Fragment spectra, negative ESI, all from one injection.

{"title": "F1", "prec_mz": 866.5558, "charge_state": "1-", "productMz": [69.0338,78.9586,121.1023,123.0821,133.1026,135.1179,147.1189,152.9962,153.0919,161.1333,167.0716,168.0432,173.1327,175.1487,224.0699,227.1805,229.1952,245.1914,255.2333,256.2355,281.2274,283.2383,283.2641,284.2458,299.2371,300.9719,325.2155,327.2337,328.2384,329.2494,343.2282,480.3099,806.5360,806.6733,807.5400,820.5545], "RelativeIntensity": [11,8,2,4,1,2,1,12,3,3,4,5,1,4,5,2,1,4,63,3,12,3,7,3,2,1,3,13,7,8,8,5,100,1,14,1], "assignment": ["C4H5O-","O3P-","","","","","","","","","","","","","","","","","C16H31O2-","","C21H29-","","C18H35O2-","","","","","C22H31O2-","","C22H33O2-","C22H31O3-","","","","",""]}
-> Ion formula probably C45H82NNaO11P-. This ion alone may not settle the call. Retention time: 7.5 min. CE 28.

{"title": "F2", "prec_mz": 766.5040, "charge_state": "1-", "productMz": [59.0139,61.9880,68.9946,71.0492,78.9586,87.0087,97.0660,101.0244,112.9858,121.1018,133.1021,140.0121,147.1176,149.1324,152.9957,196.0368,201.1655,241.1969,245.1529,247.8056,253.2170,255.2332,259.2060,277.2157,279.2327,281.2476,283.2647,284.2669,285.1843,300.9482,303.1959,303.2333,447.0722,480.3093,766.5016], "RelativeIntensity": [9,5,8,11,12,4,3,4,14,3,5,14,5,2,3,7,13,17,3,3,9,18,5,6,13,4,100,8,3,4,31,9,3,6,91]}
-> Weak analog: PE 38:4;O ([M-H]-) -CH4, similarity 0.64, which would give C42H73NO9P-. Fragments with one fitting formula: 59.0139 C2H3O2-. Retention time: 7.6 min. CE 28.

{"title": "F3", "prec_mz": 910.5827, "charge_state": "1-", "productMz": [68.9949,69.0336,78.9585,82.0765,95.0500,97.0295,106.8587,112.9860,119.9718,123.0449,152.9958,153.0920,168.0430,177.1297,187.1501,224.0692,255.2341,275.1628,281.2503,283.2649,284.2681,297.2215,300.9453,300.9850,359.2237,508.3381,626.0550,638.7802,850.5622,851.5643,910.5782], "RelativeIntensity": [1,2,5,1,2,2,1,11,1,1,2,3,5,1,1,4,3,2,1,59,2,2,3,3,11,4,2,1,100,18,15], "assignment": ["","","O3P-","","","","","","","","","","C4H11NO4P-","","","","","","","C18H35O2-","","","","","C22H31O4-","","","","C47H81NO10P-","","precursor"]}
-> Likely the lipid PC 40:6;O2 (C48H84NO10P, [M+HCOO]-). Retention time: 7.5 min. CE 28.

{"title": "F4", "prec_mz": 846.5871, "charge_state": "1-", "productMz": [59.0141,78.9587,152.9960,168.0434,169.1241,224.0695,255.2332,257.2274,275.2013,277.2177,278.2219,281.2495,283.2650,284.2703,295.2286,296.2318,297.2448,300.9724,301.2183,302.2212,303.2338,304.2379,305.2485,306.2527,307.2572,308.2571,323.2599,327.2332,328.2377,329.2435,330.2512,331.2600,508.3372,778.4965,786.5599,787.5566], "RelativeIntensity": [4,8,12,9,2,6,9,4,2,21,2,7,59,5,100,6,2,4,15,2,7,4,9,9,5,1,6,2,2,2,2,2,4,3,80,14], "assignment": ["","O3P-","C3H6O5P-","C4H11NO4P-","","C7H15NO5P-","C16H31O2-","","","C18H29O2-","","C18H33O2-","C18H35O2-","","C18H31O3-","","","","C20H29O2-","","C20H31O2-","","C20H33O2-","","","","C20H35O3-","","","","","","","","",""]}
-> Ion C45H85NO11P-, likely [M+HCOO]- of C44H84NO9P; structure open. Retention time: 7.7 min. CE 28.

{"title": "F5", "prec_mz": 798.5298, "charge_state": "1-", "productMz": [57.0348,59.0141,69.0336,78.9587,83.0501,109.0662,113.0976,115.0403,122.0015,129.0925,139.1134,140.0121,152.9962,167.1080,173.1339,181.1237,189.1294,191.1079,191.1446,193.1236,195.1030,196.0380,205.1239,209.1190,235.1339,255.2110,255.2356,273.2228,281.2485,283.2648,284.2679,285.2703,317.2135,335.2237,480.3108,798.5295], "RelativeIntensity": [4,4,3,13,2,2,3,2,2,2,2,12,8,6,5,2,2,3,2,10,2,9,2,5,3,2,9,6,3,100,9,2,6,21,6,96], "assignment": ["","C2H3O2-","","O3P-","","","","","","","","C2H7NO4P-","C3H6O5P-","C10H15O2-","C13H17-","","","","","C12H17O2-","","C5H11NO5P-","","C12H17O3-","","","","C19H29O-","","C18H35O2-","","","C20H29O3-","C20H31O4-","C23H47NO7P-","precursor"]}
-> Likely the lipid PE 38:4;O2 (C43H78NO10P, [M-H]-). Retention time: 7.7 min. CE 28.

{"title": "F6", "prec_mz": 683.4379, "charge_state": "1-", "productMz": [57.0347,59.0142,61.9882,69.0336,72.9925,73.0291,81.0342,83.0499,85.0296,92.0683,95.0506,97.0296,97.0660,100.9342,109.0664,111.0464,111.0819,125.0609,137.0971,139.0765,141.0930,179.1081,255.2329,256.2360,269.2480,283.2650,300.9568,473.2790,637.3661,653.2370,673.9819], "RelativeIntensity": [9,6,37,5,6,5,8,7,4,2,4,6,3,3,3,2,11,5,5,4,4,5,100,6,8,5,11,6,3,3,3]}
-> Fragments with one fitting formula: 137.0971 C9H13O-, 111.0819 C7H11O-, 97.0296 C5H5O2-, 73.0291 C3H5O2-, 59.0142 C2H3O2-, 57.0347 C3H5O-. Retention time: 7.6 min. CE 28.

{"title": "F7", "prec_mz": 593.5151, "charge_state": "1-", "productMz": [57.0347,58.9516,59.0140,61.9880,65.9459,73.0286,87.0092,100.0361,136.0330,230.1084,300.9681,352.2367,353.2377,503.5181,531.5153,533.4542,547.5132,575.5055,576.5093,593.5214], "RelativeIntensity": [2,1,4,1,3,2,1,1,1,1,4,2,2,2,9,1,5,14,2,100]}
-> Neutral losses: H2O to 575.5055. Fragments with one fitting formula: 87.0092 C3H3O3-, 59.0140 C2H3O2-, 57.0347 C3H5O-. Retention time: 7.5 min. CE 28.

{"title": "F8", "prec_mz": 798.5298, "charge_state": "1-", "productMz": [57.0346,59.0142,61.9881,78.9587,83.0499,97.0296,109.0662,113.0977,122.0017,139.1129,140.0123,151.1129,152.9959,153.0921,155.0712,155.1081,167.1080,173.1336,179.1076,193.1236,196.0380,235.1343,255.2122,255.2344,273.2217,281.2490,283.2648,284.2673,300.9584,317.2135,319.2284,335.2241,337.2391,338.2428,480.3110,798.5305], "RelativeIntensity": [3,6,6,13,2,2,3,5,2,4,11,4,4,2,2,2,23,3,4,2,11,4,2,17,4,10,87,6,5,14,6,26,17,2,7,100], "assignment": ["","C2H3O2-","","O3P-","","","","C7H13O-","","C9H15O-","C2H7NO4P-","C10H15O-","C3H6O5P-","","","","C10H15O2-","","C11H15O2-","","C5H11NO5P-","C14H19O3-","","C16H31O2-","C19H29O-","C18H33O2-","C18H35O2-","","","C20H29O3-","C20H31O3-","C20H31O4-","C20H33O4-","","C23H47NO7P-","precursor"]}
-> Likely the lipid PE 38:4;O2 (C43H78NO10P, [M-H]-). Retention time: 7.5 min. CE 28.

{"title": "F9", "prec_mz": 842.5554, "charge_state": "1-", "productMz": [59.0141,78.9587,86.9487,86.9549,96.9700,135.1183,152.9963,163.1129,167.1080,168.0435,179.1082,203.1802,208.1093,224.0699,255.2333,256.2358,257.2278,281.2496,283.2679,293.2128,300.9625,301.2190,303.2341,304.2375,305.2483,307.2291,319.2288,320.2335,327.2352,328.2375,333.2422,419.2577,480.3089,782.5359,783.5389,796.5496], "RelativeIntensity": [4,9,2,2,2,2,8,2,10,8,13,2,2,7,67,4,6,16,9,27,5,7,11,9,4,3,32,2,5,3,2,2,5,100,16,6], "assignment": ["","O3P-","","","","","C3H6O5P-","","C10H15O2-","C4H11NO4P-","C11H15O2-","","","C7H15NO5P-","C16H31O2-","","C19H29-","C18H33O2-","","C18H29O3-","","C20H29O2-","C20H31O2-","","C20H33O2-","","C20H31O3-","","","","","","C23H47NO7P-","C43H77NO9P-","","C44H79NO9P-"]}
-> Ion formula probably C45H81NO11P-. Retention time: 7.6 min. CE 28.

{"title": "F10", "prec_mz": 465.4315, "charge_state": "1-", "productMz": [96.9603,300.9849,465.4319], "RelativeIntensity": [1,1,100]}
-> Ion formula probably C30H57O3-. May be an in-source fragment. Retention time: 7.6 min. CE 28.

{"title": "F11", "prec_mz": 858.5513, "charge_state": "1-", "productMz": [69.0336,71.0132,73.0290,78.9588,83.0501,95.0503,97.0660,109.0661,111.0455,111.0819,113.0611,115.0401,121.0661,129.0563,141.0563,152.9960,155.0716,163.1492,168.0433,183.0663,203.1808,224.0700,243.1752,255.2337,256.2366,261.1855,273.2226,283.2648,299.2023,317.2134,335.2233,480.3120,780.5180,798.5309,799.5334,858.5483], "RelativeIntensity": [3,3,3,8,4,3,2,2,5,2,2,3,3,4,3,3,13,4,8,2,2,8,2,81,4,2,4,3,2,9,9,10,2,100,16,15], "assignment": ["","","","O3P-","","","","","C6H7O2-","","","","","C6H9O3-","","","C8H11O3-","C12H19-","C4H11NO4P-","","","C7H15NO5P-","","C16H31O2-","","","","","","C20H29O3-","C20H31O4-","C23H47NO7P-","","C43H77NO10P-","","precursor"]}
-> Likely the lipid PC 36:4;O2 (C44H80NO10P, [M+HCOO]-). Retention time: 7.5 min. CE 28.

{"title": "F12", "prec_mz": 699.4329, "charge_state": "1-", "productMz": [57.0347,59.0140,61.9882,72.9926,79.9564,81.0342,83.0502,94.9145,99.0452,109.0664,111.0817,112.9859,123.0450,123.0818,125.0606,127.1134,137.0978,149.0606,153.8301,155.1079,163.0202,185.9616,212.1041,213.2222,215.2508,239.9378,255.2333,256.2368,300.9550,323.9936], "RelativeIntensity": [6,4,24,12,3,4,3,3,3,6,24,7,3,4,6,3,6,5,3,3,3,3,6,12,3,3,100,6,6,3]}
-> Fragments with one fitting formula: 137.0978 C9H13O-, 125.0606 C7H9O2-, 111.0817 C7H11O-, 109.0664 C7H9O-, 72.9926 C2HO3-, 57.0347 C3H5O-. Retention time: 7.5 min. CE 28.

{"title": "F13", "prec_mz": 665.4276, "charge_state": "1-", "productMz": [59.0140,61.9882,73.0292,78.9587,83.0501,85.0298,87.0092,95.0507,96.9698,97.0299,111.0456,112.9860,121.0294,123.0456,127.0404,137.0981,139.0404,167.0722,197.1185,239.1295,251.1292,255.2333,256.2354,283.2635,300.9619,365.2713,463.3074,605.5525,607.5587,619.4176], "RelativeIntensity": [6,8,1,4,1,1,2,2,1,3,5,3,2,1,1,1,8,1,1,2,2,100,6,1,4,2,2,1,1,1], "assignment": ["C2H3O2-","","","","","","","","","","C6H7O2-","","","","","","C7H7O3-","","","","","C16H31O2-","","","","","","","",""]}
-> Ion C37H61O10-, likely [M+HCOO]- of C36H60O8; structure open. Retention time: 7.5 min. CE 28.

{"title": "F14", "prec_mz": 861.5147, "charge_state": "1-", "productMz": [78.9587,95.0503,96.9696,127.0760,139.1128,141.0557,152.9962,209.1187,217.1951,223.0009,224.0690,241.0123,255.2322,256.2356,259.0211,261.1868,279.1972,281.2481,282.2535,283.2648,284.2687,291.1977,292.1995,300.9534,309.2073,310.2094,311.2221,347.2602,348.2636,419.2581,800.5458,801.5491,802.5576,815.5557,827.5618,861.5153], "RelativeIntensity": [25,4,5,6,4,4,16,11,4,6,4,36,8,6,4,4,28,7,4,100,21,13,6,7,5,4,5,11,8,8,10,57,13,10,11,99], "assignment": ["O3P-","C6H7O-","H2O4P-","C7H11O2-","C9H15O-","","C3H6O5P-","C12H17O3-","","C6H8O7P-","","C6H10O8P-","","","","","C17H27O3-","C18H33O2-","","C18H35O2-","","C18H27O3-","","","C18H29O4-","","C18H31O4-","C22H35O3-","","C21H40O6P-","","","","","","precursor"]}
-> A weak lead: LPI 34:4, C43H77O12P, [M+HCOO]-. Retention time: 7.6 min. CE 28.

{"title": "F15", "prec_mz": 590.4460, "charge_state": "1-", "productMz": [59.0141,83.0495,127.0401,255.2326,300.9768,319.1954,333.2113,336.2224,337.2274,338.2192,350.2378,350.2870,351.2415,365.3424,378.2325,392.2482,590.4459], "RelativeIntensity": [1,1,1,1,1,1,1,15,2,3,16,1,1,3,4,5,100], "assignment": ["","","C6H7O3-","C16H31O2-","","","C17H33O4S-","C16H34NO4S-","","","C17H36NO4S-","","","C24H45O2-","C18H36NO5S-","C19H38NO5S-","precursor"]}
-> Ion formula probably C32H64NO6S-. Retention time: 7.6 min. CE 28.
Possible structures for C32H65NO6S [M-H]- (probability): CC(C)CCCCCCCCCCCC(O)C(CS(=O)(=O)O)NC(=O)C(O)CCCCCCCCCCC(C)C 0.08; CCCCCCCCCCCCCCC(O)C(CS(=O)(=O)O)NC(=O)C(O)CCCCCCCCCCCCC 0.04; something else 0.88

{"title": "F16", "prec_mz": 886.5819, "charge_state": "1-", "productMz": [69.0336,78.9587,99.0453,101.0245,112.9864,113.0977,152.9964,167.1079,168.0434,173.1342,193.1235,196.0380,209.1191,217.1237,223.1338,224.0697,235.1338,255.2091,273.2228,279.2332,280.2370,281.2497,283.2650,284.2712,300.9641,317.2119,327.2338,335.2241,347.2598,480.3101,508.3388,818.5074,819.5123,826.5618,827.5644,886.5872], "RelativeIntensity": [2,6,4,2,3,2,4,3,6,3,8,2,4,2,2,5,3,4,3,12,8,3,74,5,3,5,2,15,3,4,4,17,2,100,16,16], "assignment": ["","O3P-","","","","","C3H6O5P-","","C4H11NO4P-","","C12H17O2-","","C12H17O3-","","","C7H15NO5P-","","","","C18H31O2-","","","C18H35O2-","","","C20H29O3-","","C20H31O4-","","C23H47NO7P-","","","","C45H81NO10P-","","precursor"]}
-> Likely the lipid PC 38:4;O2 (C46H84NO10P, [M+HCOO]-). Retention time: 7.6 min. CE 28.

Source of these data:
Sample origin: Mus musculus
Mass spectrometer: Thermo Q Exactive HF hybrid Orbitrap
Preparation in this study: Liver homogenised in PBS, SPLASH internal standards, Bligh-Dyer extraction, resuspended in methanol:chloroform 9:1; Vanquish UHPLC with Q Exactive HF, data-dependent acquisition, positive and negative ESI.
Medium: standard chow diet
Material: liver
Title: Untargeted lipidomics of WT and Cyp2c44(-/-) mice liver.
